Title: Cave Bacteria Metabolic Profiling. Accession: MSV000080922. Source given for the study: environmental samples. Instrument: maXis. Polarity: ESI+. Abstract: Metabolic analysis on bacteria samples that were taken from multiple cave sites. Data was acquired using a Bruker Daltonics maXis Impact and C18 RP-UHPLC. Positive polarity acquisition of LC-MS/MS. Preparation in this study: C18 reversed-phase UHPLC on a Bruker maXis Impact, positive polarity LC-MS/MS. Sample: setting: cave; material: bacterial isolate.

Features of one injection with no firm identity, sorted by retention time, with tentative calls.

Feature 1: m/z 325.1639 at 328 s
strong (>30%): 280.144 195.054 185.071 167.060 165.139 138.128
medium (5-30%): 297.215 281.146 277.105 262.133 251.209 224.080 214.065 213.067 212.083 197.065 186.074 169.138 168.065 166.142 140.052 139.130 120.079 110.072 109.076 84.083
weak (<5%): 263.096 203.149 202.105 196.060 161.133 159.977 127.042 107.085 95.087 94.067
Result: Likely formula C18H20N4O2 ([M+H]+, ion C18H21N4O2+). (p = 0.80).
Peaks:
  84.083 = C5H10N+
  94.067 = C6H8N+
  95.087 = C7H11+
  107.085 = C8H11+
  109.076 = C6H9N2+
  110.072 = C5H8N3+
  120.079 = C8H10N+
  138.128 = C9H16N+
  161.133 = C12H17+
  165.139 = C10H17N2+
  167.060 = C11H7N2+
  185.071 = C11H9N2O+
  195.054 = C12H7N2O+
  212.083 = C12H10N3O+
  213.067 = C12H9N2O2+
  224.080 = C13H10N3O+
  262.133 = C17H16N3+ (CH5NO2 lost)
  263.096 = C15H11N4O+ (C3H10O lost)
  280.144 = C17H18N3O+ (CH3NO lost)

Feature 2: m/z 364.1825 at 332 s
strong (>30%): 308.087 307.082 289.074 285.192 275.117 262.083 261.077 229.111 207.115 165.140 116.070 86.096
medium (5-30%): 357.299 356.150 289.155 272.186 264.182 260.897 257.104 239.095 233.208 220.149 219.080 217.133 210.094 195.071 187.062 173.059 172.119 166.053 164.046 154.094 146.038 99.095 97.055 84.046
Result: Small ions: 165.140 C10H17N2+, 116.070 C5H10NO2+, 86.096 C5H12N+, 84.046 C4H6NO+. Commonly read as 86.096 (leucine or isoleucine immonium), 84.046 (glutamate or glutamine fragment), though other structures fit. No confident formula. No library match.

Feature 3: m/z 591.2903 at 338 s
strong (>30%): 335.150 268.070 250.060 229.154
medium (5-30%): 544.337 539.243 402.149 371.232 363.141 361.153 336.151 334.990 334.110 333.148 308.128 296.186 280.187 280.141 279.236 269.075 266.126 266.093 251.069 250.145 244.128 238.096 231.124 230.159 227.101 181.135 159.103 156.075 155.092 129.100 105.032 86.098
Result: Small ions: 86.098 C5H12N+. Commonly read as 86.098 (leucine or isoleucine immonium), though other structures fit. No confident formula. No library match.

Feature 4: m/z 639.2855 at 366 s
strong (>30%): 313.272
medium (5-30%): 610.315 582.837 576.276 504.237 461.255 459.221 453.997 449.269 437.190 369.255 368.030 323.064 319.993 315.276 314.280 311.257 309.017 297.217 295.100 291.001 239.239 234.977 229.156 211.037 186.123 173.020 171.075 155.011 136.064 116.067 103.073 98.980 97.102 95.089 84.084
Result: Neutral losses: C6H12O6 to 459.221. Small ions: 97.102 C7H13+. No confident formula. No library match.

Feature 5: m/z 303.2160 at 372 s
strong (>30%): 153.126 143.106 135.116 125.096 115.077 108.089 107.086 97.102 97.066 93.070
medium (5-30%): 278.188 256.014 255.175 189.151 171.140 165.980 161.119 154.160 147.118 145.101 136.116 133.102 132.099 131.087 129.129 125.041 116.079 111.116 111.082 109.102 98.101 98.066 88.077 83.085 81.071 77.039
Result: Tentative composition C16H31O5+. (p = 0.66).
Peaks:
  77.039 = C6H5+
  81.071 = C6H9+
  83.085 = C6H11+
  93.070 = C7H9+
  97.066 = C6H9O+
  97.102 = C7H13+
  107.086 = C8H11+
  109.102 = C8H13+
  111.082 = C7H11O+
  111.116 = C8H15+
  115.077 = C6H11O2+
  125.096 = C8H13O+
  129.129 = C8H17O+
  131.087 = C10H11+
  133.102 = C10H13+
  135.116 = C10H15+
  143.106 = C8H15O2+
  145.101 = C11H13+
  147.118 = C11H15+
  153.126 = C10H17O+
  161.119 = C8H17O3+
  171.140 = C10H19O2+
  189.151 = C10H21O3+
Structure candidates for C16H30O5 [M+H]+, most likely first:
  Gemcabene, CC(C)(CCCCOCCCCC(C)(C)C(=O)O)C(=O)O, p=0.10
  other, p=0.90

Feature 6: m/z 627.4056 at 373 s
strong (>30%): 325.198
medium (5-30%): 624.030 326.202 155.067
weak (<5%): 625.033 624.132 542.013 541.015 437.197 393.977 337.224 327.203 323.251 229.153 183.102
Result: Tentative composition C32H60NaO10+. (p = 0.87).
Peaks:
  155.067 = C6H12NaO3+

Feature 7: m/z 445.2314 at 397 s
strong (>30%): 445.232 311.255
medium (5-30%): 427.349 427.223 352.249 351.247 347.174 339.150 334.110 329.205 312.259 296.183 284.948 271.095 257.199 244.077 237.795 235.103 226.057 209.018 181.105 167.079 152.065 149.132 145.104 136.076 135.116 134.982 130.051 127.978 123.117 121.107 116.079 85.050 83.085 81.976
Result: Likely formula C20H39O7P ([M+Na]+, ion C20H39NaO7P+). Likely class: Glycerophospholipids. This ion alone may not settle the call. (p = 0.88).
Peaks:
  83.085 = C6H11+
  123.117 = C9H15+
  134.982 = CH5NaO4P+
  209.018 = C4H11NaO6P+
  271.095 = C9H20O7P+
  351.247 = C19H36NaO4+ (CH3O3P lost)
  427.223 = C20H37NaO6P+ (H2O lost)
  445.232 = precursor

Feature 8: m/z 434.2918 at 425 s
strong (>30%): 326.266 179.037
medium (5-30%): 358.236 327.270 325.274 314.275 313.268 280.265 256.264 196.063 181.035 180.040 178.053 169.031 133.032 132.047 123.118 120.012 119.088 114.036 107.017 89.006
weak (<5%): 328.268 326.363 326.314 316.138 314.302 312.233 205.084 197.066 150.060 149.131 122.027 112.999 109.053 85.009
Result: Tentatively CCCCCCCCCCCCCCCC(=O)NC(CSCC(O)CO)C(=O)O or a related isomer (C22H43NO5S, [M+H]+). (p = 0.59).
Peaks:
  85.009 = C4H5S+
  89.006 = C3H5OS+
  107.017 = C3H7O2S+
  114.036 = C5H8NS+
  119.088 = C6H15S+
  120.012 = C3H6NO2S+
  123.118 = C9H15+
  132.047 = C5H10NOS+
  133.032 = C5H9O2S+
  149.131 = C11H17+
  169.031 = C8H9O2S+
  178.053 = C6H12NO3S+
  179.037 = C6H11O4S+
  256.264 = C16H34NO+
  280.265 = C18H34NO+
  325.274 = C20H37O3+
  326.266 = C19H36NO3+
Structure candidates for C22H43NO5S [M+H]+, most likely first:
  CCCCCCCCCCCCCCCC(=O)NC(CSCC(O)CO)C(=O)O, p=0.59
  CCCCCCCCCCCCCCCC(=O)NC(CSC(CO)CO)C(=O)O, p=0.04
  other, p=0.37

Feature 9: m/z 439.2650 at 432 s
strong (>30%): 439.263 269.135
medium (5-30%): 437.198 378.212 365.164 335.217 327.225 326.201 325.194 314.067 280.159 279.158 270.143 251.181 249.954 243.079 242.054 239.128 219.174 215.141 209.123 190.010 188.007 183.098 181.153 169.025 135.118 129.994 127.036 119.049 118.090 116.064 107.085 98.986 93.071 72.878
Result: Small ions: 135.118 C10H15+, 93.071 C7H9+. No confident formula. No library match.

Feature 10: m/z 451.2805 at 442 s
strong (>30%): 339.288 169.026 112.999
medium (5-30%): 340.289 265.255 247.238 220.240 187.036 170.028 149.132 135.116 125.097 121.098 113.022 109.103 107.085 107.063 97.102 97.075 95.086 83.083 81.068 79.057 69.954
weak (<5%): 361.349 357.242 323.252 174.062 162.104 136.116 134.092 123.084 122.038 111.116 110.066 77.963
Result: Tentatively CCCCCCCCC=CCCCCCCCC(=O)OCC(O)COP(=O)(O)OC or a related isomer (C22H43O7P, [M+H]+). Likely class: Glycerophospholipids. (p = 0.60).
Peaks:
  81.068 = C6H9+
  95.086 = C7H11+
  97.102 = C7H13+
  107.085 = C8H11+
  109.103 = C8H13+
  111.116 = C8H15+
  112.999 = CH6O4P+
  113.022 = C5H5O3+
  125.097 = C8H13O+
  135.116 = C10H15+
  149.132 = C11H17+
  169.026 = C4H10O5P+
  187.036 = C4H12O6P+
  265.255 = C18H33O+
  339.288 = C21H39O3+
  357.242 = C16H38O6P+ (C6H6O lost)
Structure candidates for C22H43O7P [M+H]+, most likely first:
  CCCCCCCCC=CCCCCCCCC(=O)OCC(O)COP(=O)(O)OC, p=0.60
  CCCCCCCCC=CCCCCCCCC(=O)OC(CO)COP(=O)(O)OC, p=0.08
  other, p=0.32

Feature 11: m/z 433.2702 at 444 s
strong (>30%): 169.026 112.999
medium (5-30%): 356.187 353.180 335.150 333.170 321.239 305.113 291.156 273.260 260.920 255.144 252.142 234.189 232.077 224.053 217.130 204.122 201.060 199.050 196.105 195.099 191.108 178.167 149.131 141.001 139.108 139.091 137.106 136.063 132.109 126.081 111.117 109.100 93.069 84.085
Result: Tentative composition C22H42O6P+. This ion alone may not settle the call. (p = 0.89).
Peaks:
  93.069 = C7H9+
  109.100 = C8H13+
  111.117 = C8H15+
  112.999 = CH6O4P+
  149.131 = C11H17+
  169.026 = C4H10O5P+
  191.108 = C12H15O2+
  199.050 = C9H12O3P+
  273.260 = C20H33+
  305.113 = C13H22O6P+

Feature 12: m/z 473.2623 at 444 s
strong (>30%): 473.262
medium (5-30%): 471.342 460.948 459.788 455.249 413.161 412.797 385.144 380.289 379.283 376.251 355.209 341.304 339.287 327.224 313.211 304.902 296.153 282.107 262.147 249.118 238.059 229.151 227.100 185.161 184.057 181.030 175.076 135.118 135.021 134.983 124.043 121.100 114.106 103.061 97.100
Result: Tentatively CCCCCCCCC=CCCCCCCCC(=O)OCC(O)COP(=O)(O)OC or a related isomer (C22H43O7P, [M+Na]+). Likely class: Glycerophospholipids. This ion alone may not settle the call. (p = 0.56).
Peaks:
  97.100 = C7H13+
  135.118 = C10H15+
  175.076 = C11H11O2+
  341.304 = C21H41O3+
  379.283 = C21H40NaO4+ (CH3O3P lost)
  455.249 = C22H41NaO6P+ (H2O lost)
  473.262 = precursor

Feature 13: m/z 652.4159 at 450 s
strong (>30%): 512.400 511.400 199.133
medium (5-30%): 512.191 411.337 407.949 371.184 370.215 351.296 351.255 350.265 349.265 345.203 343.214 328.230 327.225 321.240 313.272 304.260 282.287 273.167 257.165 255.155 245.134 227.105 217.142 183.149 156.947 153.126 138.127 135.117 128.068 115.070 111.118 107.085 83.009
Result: Neutral losses: C2H8NO4P to 511.400. Small ions: 111.118 C8H15+. No confident formula. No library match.

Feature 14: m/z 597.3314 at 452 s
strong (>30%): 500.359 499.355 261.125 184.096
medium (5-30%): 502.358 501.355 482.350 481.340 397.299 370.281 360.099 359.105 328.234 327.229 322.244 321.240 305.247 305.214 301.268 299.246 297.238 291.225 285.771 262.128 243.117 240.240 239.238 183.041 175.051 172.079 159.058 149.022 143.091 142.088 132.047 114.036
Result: Tentatively hexadecanoyl-4'-phosphopantetheine, CCCCCCCCCCCCCCCC(=O)SCCNC(=O)CCNC(=O)C(O)C(C)(C)COP(=O)(O)O or a related isomer (C27H53N2O8PS, [M+H]+). (p = 0.58).
Peaks:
  114.036 = C5H8NS+
  132.047 = C5H10NOS+
  142.088 = C7H12NO2+
  143.091 = C8H15S+
  149.022 = C8H5O3+
  172.079 = C8H14NOS+
  184.096 = C9H14NO3+
  239.238 = C16H31O+
  297.238 = C17H33N2S+
  328.234 = C18H34NO2S+
  359.105 = C11H24N2O7PS+
  481.340 = C23H50N2O6P+
  499.355 = C27H51N2O4S+ (H3PO4 lost)
Structure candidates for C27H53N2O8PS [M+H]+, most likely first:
  hexadecanoyl-4'-phosphopantetheine, CCCCCCCCCCCCCCCC(=O)SCCNC(=O)CCNC(=O)C(O)C(C)(C)COP(=O)(O)O, p=0.58
  other, p=0.42

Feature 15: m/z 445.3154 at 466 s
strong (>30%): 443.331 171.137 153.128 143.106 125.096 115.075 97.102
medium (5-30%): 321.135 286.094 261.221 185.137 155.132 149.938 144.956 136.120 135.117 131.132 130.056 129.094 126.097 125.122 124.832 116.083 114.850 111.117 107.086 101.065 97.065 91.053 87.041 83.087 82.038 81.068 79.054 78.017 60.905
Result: Small ions: 135.117 C10H15+, 111.117 C8H15+, 97.102 C7H13+, 83.087 C6H11+. No confident formula. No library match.

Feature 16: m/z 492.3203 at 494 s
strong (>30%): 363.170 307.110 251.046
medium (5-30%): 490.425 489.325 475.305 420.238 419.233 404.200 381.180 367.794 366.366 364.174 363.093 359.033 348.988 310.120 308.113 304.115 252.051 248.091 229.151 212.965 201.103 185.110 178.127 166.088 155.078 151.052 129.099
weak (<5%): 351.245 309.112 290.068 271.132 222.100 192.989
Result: Tentative composition C30H42N3O3+. (p = 0.54).
Peaks:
  166.088 = C9H12NO2+
  201.103 = C12H13N2O+
  271.132 = C17H19O3+
  307.110 = C18H15N2O3+
  310.120 = C17H16N3O3+
  351.245 = C23H31N2O+
  363.170 = C22H23N2O3+
  419.233 = C26H31N2O3+ (C4H11N lost)
